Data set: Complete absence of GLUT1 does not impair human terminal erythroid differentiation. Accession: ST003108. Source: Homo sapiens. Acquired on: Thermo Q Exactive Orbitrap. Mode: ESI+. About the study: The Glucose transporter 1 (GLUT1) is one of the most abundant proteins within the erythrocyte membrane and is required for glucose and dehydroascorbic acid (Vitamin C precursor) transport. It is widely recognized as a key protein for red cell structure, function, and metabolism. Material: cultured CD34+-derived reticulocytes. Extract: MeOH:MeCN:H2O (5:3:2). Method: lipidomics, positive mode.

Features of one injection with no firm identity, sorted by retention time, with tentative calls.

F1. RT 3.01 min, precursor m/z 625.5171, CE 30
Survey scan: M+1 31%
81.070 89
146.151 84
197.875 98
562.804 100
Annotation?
The ion is C41H69O4+. This scan alone may not settle the call. Some main peaks are unassigned, so the spectrum may be mixed.

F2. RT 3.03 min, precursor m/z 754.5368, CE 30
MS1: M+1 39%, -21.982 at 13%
57.034 18 C3H5O+
57.071 48 C4H9+
67.055 29 C5H7+
69.071 35 C5H9+
71.086 48 C5H11+
81.070 42 C6H9+
83.087 17 C6H11+
85.102 47 C6H13+
91.055 22 C7H7+
92.104 41
93.070 15 C7H9+
95.086 29 C7H11+
97.102 20 C7H13+
109.101 24 C8H13+
119.086 19 C9H11+
133.101 21 C10H13+
148.123 17
153.860 15
184.073 100 C5H15NO4P+
219.857 15
327.289 83
372.971 18
393.059 17
471.921 21
549.319 17
613.517 85
Annotation?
The ion is C42H77NO8P+. This scan alone may not settle the call. Confidence 0.98.

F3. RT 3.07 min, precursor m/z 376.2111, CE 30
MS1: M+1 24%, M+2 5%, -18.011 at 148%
87.094 6
92.103 5
110.976 6
135.080 70 C9H11O+
144.047 5
156.160 5
161.096 8 C11H13O+
191.107 100 C12H15O2+ (piece *C(C)(C)c1ccc(OCC2CO2)cc1)
209.117 67 C12H17O3+ (piece *C(C)(C)c1ccc(OCC(O)CO)cc1)
223.036 5
233.039 6
254.836 6
Which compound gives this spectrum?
[M+NH4]+ of C21H26O5, probably Bisphenol A (2,3-dihydroxypropyl) glycidyl ether, CC(C)(c1ccc(OCC(O)CO)cc1)c1ccc(OCC2CO2)cc1. Likely class: Benzene and substituted derivatives. Confidence 0.87.
Chance of each structure for C21H26O5 [M+NH4]+: 87% Bisphenol A (2,3-dihydroxypropyl) glycidyl ether, CC(C)(c1ccc(OCC(O)CO)cc1)c1ccc(OCC2CO2)cc1; 13% something else

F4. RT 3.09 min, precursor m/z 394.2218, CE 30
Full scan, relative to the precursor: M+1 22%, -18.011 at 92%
92.102 4
129.870 2
135.080 38 C9H11O+
173.994 2
180.230 2
209.117 100 C12H17O3+ (piece *C(C)(C)c1ccc(OCC(O)CO)cc1)
209.137 3
What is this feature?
[M+NH4]+ of C21H28O6, probably Bisphenol A bis(2,3-dihydroxypropyl) ether, CC(C)(c1ccc(OCC(O)CO)cc1)c1ccc(OCC(O)CO)cc1. Likely class: Benzene and substituted derivatives. This scan alone may not settle the call. Confidence 0.86.
Chance of each structure for C21H28O6 [M+NH4]+: 86% Bisphenol A bis(2,3-dihydroxypropyl) ether, CC(C)(c1ccc(OCC(O)CO)cc1)c1ccc(OCC(O)CO)cc1; 14% something else

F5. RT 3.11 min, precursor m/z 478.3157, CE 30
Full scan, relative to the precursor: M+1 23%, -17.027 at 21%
59.061 6
81.986 6
86.903 6
88.113 21
92.101 17
117.054 6 C5H9O3+
117.092 8 C6H13O2+
135.080 56 C9H11O+
209.117 100 C12H17O3+
251.164 31
440.993 6
Which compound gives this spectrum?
Best ion formula, uncertain: C27H44NO6+. Likely class: Benzene and substituted derivatives. Confidence 0.81.

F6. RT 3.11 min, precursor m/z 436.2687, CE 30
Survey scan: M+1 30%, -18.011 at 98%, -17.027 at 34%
117.055 6 C5H9O3+
135.081 30 C9H11O+
209.117 100 C12H17O3+
329.215 3
370.459 3
379.196 3
424.852 3
Best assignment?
[M+NH4]+ of C24H34O6, probably CC(C)OCC(O)COc1ccc(C(C)(C)c2ccc(OCC(O)CO)cc2)cc1. Confidence 0.78.
Chance of each structure for C24H34O6 [M+NH4]+: 78% CC(C)OCC(O)COc1ccc(C(C)(C)c2ccc(OCC(O)CO)cc2)cc1; 22% something else

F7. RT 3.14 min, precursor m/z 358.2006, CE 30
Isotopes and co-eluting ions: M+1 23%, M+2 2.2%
74.061 7
85.027 3
92.103 13
121.101 3
135.080 15 C9H11O+
144.064 3
161.096 17 C11H13O+
191.107 100 C12H15O2+ (piece *C(C)(C)c1ccc(OCC2CO2)cc1)
232.874 3
323.168 3
358.202 14 C21H28NO4+ precursor
What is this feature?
[M+NH4]+ of C21H24O4, probably Bisphenol A diglycidyl ether, CC(C)(c1ccc(OCC2CO2)cc1)c1ccc(OCC2CO2)cc1. Likely class: Benzene and substituted derivatives. Confidence 0.88.
Chance of each structure for C21H24O4 [M+NH4]+: 88% Bisphenol A diglycidyl ether, CC(C)(c1ccc(OCC2CO2)cc1)c1ccc(OCC2CO2)cc1; 12% something else

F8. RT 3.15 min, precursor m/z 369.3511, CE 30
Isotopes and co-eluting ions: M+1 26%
51.014 11
69.071 14 C5H9+
70.969 12
77.921 14
81.070 24 C6H9+
83.086 35 C6H11+
93.070 15 C7H9+
95.086 29 C7H11+
105.071 16 C8H9+
107.086 15 C8H11+
109.102 27 C8H13+
121.101 21 C9H13+
123.117 21 C9H15+
135.117 44 C10H15+
147.116 60 C11H15+
149.133 27 C11H17+
161.132 70 C12H17+
175.148 21 C13H19+
189.163 20
201.166 17
215.180 20 C16H23+
369.353 100 C27H45+ precursor
What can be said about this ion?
Best ion formula, uncertain: C27H45+. Confidence 0.75.

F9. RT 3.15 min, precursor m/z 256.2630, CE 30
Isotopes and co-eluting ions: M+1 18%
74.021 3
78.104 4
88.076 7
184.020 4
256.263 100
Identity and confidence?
Best ion formula, uncertain: C16H34NO+.

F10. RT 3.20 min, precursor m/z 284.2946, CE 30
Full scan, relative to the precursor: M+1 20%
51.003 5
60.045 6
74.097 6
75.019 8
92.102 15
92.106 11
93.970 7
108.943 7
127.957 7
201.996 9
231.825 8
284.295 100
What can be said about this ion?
C18H38NO+; most likely C18H37NO as [M+H]+. No structure assigned.

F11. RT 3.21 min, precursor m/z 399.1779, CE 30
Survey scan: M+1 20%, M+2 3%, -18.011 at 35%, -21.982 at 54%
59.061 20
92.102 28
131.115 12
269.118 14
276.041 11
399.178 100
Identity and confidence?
The ion is C21H28NaO6+. This ion alone may not settle the call.

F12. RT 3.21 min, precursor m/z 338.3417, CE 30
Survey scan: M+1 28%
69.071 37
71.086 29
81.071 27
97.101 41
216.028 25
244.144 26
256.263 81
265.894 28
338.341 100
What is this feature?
The ion is C22H44NO+.

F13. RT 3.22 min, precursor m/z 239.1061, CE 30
63.975 3
89.060 20 C4H9O2+
89.065 4
92.103 5
130.825 4
131.118 11 C6H15N2O+
133.086 6 C6H13O3+
155.032 4
175.028 4
239.106 100 C8H19N2O4S+ precursor
What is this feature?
Tentatively 4-(2-Hydroxyethyl)-1-piperazineethanesulfonic acid, O=S(=O)(O)CCN1CCN(CCO)CC1 (C8H18N2O4S, [M+H]+). This scan alone may not settle the call. Confidence 0.51. The spectrum may be mixed.
Chance of each structure for C8H18N2O4S [M+H]+: 51% 4-(2-Hydroxyethyl)-1-piperazineethanesulfonic acid, O=S(=O)(O)CCN1CCN(CCO)CC1; 49% something else

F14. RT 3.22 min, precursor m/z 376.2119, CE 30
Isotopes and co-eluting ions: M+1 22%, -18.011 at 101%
135.080 63 C9H11O+
161.096 14 C11H13O+
173.096 8 C12H13O+
191.107 100 C12H15O2+ (piece *C(C)(C)c1ccc(OCC2CO2)cc1)
209.117 74 C12H17O3+ (piece *C(C)(C)c1ccc(OCC(O)CO)cc1)
376.213 3 C21H30NO5+ precursor
Annotation?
[M+NH4]+ of C21H26O5, probably Bisphenol A (2,3-dihydroxypropyl) glycidyl ether, CC(C)(c1ccc(OCC(O)CO)cc1)c1ccc(OCC2CO2)cc1. Likely class: Benzene and substituted derivatives. Confidence 0.88.
Chance of each structure for C21H26O5 [M+NH4]+: 88% Bisphenol A (2,3-dihydroxypropyl) glycidyl ether, CC(C)(c1ccc(OCC(O)CO)cc1)c1ccc(OCC2CO2)cc1; 12% something else

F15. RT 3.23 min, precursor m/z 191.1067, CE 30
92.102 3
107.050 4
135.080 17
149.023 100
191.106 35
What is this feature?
The ion is C12H15O2+. This ion alone may not settle the call. Some main peaks are unassigned, so the spectrum may be mixed. The spectrum may be mixed.

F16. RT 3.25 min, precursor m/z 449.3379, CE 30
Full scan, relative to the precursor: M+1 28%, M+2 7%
59.061 100 C2H7N2+
92.105 18
104.031 5
313.199 5
319.758 5
394.394 6
Which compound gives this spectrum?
Best ion formula, uncertain: C26H45N2O4+. This scan alone may not settle the call. Confidence 0.70.
